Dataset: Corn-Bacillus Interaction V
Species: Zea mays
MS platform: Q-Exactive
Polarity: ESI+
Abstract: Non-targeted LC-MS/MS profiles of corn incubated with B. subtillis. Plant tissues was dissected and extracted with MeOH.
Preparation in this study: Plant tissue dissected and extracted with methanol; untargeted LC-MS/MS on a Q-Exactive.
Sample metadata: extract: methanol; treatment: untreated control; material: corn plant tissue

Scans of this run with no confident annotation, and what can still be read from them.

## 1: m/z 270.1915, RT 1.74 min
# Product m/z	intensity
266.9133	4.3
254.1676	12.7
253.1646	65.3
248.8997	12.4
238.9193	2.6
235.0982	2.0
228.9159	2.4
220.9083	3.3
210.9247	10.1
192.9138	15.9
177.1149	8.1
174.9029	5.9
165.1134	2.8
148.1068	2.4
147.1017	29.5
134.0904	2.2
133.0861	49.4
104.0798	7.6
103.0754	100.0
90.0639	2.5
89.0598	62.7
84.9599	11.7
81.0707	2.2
Likely 2,5,8,11,14-Pentaoxahexadecan-16-ol, COCCOCCOCCOCCOCCO (C11H24O6, [M+NH4]+). Class: Organooxygen compounds.
Ranked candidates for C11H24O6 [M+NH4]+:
  0.79 2,5,8,11,14-Pentaoxahexadecan-16-ol, COCCOCCOCCOCCOCCO
  0.21 something else
Peaks:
  253.1646 C11H25O6+ loss of NH3
  147.1017 C7H15O3+
  133.0861 C6H13O3+
  103.0754 C5H11O2+
  89.0598 C4H9O2+

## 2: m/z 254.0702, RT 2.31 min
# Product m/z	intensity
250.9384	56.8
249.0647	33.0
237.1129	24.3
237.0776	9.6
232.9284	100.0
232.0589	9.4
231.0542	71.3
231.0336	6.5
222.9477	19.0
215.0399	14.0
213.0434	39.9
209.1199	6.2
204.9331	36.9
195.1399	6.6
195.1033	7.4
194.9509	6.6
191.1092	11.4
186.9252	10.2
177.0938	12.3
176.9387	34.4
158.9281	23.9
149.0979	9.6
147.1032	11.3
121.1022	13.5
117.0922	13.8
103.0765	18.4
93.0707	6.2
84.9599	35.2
By mass alone: 121.1022 C9H13+, 117.0922 C6H13O2+, 103.0765 C5H11O2+, 93.0707 C7H9+.

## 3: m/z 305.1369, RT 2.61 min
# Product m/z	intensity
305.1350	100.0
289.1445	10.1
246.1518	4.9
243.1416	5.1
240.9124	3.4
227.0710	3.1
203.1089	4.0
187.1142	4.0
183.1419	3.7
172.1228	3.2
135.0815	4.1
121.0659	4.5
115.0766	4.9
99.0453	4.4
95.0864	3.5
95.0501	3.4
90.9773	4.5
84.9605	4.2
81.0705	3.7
Tentative composition C15H22NaO5+. A better scan would help confirm this.

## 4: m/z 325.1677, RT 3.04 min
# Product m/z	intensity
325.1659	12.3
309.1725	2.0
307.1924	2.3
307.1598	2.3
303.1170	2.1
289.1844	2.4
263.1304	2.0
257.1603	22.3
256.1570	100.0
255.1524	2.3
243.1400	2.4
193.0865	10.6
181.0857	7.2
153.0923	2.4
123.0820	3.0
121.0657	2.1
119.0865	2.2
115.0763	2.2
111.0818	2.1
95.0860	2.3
Candidate ion formulas, none certain: C17H26ClN2O2+, score 0.14; C16H26N2O3P+, score 0.12.

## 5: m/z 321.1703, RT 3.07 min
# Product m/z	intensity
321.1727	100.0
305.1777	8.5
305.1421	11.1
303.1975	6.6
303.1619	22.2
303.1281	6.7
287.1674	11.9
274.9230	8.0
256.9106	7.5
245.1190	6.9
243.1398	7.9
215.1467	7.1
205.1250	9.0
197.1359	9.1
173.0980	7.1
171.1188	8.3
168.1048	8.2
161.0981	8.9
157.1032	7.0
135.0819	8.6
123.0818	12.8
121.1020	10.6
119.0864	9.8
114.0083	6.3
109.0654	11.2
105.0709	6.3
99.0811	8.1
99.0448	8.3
Ion C18H25O5+, likely [M+H]+ of C18H24O5; structure open.

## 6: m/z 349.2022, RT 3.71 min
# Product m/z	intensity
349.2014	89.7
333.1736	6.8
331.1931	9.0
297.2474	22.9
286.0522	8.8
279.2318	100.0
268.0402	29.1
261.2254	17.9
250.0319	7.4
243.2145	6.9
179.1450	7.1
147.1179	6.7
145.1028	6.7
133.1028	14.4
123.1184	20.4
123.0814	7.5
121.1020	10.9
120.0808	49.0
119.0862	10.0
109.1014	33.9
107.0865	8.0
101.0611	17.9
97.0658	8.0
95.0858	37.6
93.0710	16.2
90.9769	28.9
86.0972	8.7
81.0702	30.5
By mass alone: 147.1179 C11H15+, 123.0814 C8H11O+, 121.1020 C9H13+, 120.0808 C8H10N+, 119.0862 C9H11+, 109.1014 C8H13+, 107.0865 C8H11+, 101.0611 C5H9O2+, 97.0658 C6H9O+, 95.0858 C7H11+, 93.0710 C7H9+, 86.0972 C5H12N+, 81.0702 C6H9+. Often a marker: 120.0808 (phenylalanine immonium); isomers are possible.

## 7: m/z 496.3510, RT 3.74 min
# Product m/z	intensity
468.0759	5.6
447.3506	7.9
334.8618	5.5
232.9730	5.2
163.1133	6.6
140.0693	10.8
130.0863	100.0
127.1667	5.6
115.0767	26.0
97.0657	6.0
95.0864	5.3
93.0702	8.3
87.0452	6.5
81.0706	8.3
By mass alone: 115.0767 C6H11O2+, 97.0657 C6H9O+, 95.0864 C7H11+, 93.0702 C7H9+, 87.0452 C4H7O2+, 81.0706 C6H9+.

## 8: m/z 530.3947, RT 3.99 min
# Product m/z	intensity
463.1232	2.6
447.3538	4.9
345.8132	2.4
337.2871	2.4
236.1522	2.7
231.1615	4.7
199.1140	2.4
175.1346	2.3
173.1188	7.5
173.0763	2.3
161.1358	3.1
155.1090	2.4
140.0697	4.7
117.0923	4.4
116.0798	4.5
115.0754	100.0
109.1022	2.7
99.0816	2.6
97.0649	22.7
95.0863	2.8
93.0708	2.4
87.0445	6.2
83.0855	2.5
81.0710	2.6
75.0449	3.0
By mass alone: 87.0445 C4H7O2+. Candidate ion formulas, none certain: C31H52N3O4+, score 0.13.
